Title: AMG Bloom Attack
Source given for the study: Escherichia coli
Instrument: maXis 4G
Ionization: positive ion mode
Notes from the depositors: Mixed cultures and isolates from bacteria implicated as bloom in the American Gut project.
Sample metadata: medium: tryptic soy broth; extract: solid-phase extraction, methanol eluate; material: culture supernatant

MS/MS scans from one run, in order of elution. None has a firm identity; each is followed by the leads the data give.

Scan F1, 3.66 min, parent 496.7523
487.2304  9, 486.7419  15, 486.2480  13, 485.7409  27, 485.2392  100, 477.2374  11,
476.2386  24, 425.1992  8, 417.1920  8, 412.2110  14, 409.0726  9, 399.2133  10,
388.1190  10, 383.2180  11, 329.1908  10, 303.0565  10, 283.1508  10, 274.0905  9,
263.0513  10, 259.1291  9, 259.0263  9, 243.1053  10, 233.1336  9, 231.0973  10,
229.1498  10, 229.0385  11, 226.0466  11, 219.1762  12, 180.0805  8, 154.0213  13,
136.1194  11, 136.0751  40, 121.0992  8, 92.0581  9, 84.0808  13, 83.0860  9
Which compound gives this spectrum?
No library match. Formula: undetermined. By mass alone: 84.0808 C5H10N+, 83.0860 C6H11+.

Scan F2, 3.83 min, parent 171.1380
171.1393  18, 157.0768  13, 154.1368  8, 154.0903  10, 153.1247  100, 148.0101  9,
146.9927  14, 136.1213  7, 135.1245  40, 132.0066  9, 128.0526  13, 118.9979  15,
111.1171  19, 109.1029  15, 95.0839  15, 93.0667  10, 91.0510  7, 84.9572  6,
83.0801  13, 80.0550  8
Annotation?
Ion formula C10H19O2+; adduct and structure open. Much of the strong signal is not assigned to this ion.

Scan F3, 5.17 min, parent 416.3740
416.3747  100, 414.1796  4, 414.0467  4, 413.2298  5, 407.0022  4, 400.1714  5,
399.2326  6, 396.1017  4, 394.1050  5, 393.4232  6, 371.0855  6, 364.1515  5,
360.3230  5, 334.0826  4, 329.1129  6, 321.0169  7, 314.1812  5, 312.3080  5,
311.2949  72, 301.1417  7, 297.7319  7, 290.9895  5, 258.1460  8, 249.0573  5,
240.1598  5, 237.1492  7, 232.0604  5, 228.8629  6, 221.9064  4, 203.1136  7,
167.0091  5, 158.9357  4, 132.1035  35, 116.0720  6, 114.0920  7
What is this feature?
Ion formula probably C24H50NO4+. (p = 0.82).
Fragment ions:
- 416.3747 = C24H50NO4+ precursor
- 311.2949 = C20H39O2+
- 114.0920 = C6H12NO+

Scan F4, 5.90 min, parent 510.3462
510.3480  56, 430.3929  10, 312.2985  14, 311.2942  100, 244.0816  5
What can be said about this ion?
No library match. Tentative formulas, best first: C25H52NO7S+, score 0.20.

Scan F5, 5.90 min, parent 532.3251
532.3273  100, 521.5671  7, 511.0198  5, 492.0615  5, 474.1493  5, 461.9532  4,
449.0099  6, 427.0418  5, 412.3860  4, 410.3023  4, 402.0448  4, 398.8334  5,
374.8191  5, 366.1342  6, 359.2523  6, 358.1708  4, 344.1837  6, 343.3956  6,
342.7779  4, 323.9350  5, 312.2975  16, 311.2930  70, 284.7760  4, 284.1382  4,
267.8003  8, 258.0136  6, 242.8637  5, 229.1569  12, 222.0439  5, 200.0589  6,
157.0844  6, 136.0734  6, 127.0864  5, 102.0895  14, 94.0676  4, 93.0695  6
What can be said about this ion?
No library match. Formula: undetermined. By mass alone: 127.0864 C6H11N2O+, 93.0695 C7H9+.

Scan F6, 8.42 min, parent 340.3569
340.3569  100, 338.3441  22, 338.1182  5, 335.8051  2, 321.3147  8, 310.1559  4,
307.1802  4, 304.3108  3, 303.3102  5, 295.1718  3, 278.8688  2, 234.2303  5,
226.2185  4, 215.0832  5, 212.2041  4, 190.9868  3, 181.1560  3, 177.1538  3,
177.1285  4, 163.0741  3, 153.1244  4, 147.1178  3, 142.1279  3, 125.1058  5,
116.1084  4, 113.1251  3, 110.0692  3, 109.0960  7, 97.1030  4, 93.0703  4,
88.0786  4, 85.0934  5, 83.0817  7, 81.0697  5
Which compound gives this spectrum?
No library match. Formula: undetermined. By mass alone: 93.0703 C7H9+, 81.0697 C6H9+.

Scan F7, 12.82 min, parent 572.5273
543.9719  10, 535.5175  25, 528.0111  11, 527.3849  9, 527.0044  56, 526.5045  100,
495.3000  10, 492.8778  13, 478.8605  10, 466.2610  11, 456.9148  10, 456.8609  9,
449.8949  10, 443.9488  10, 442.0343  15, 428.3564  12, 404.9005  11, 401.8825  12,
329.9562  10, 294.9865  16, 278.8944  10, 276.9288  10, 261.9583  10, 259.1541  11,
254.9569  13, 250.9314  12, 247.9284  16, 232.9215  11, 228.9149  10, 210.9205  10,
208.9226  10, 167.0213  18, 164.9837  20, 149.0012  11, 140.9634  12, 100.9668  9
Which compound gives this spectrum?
Reads as inorganic or metal-containing ion. (p = 0.65)

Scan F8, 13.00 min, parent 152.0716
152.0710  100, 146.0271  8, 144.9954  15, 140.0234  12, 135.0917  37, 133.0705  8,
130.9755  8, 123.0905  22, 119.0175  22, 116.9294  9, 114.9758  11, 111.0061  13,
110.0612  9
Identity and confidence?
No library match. Formula: undetermined. Losses from the precursor: C2H2O to 110.0612.
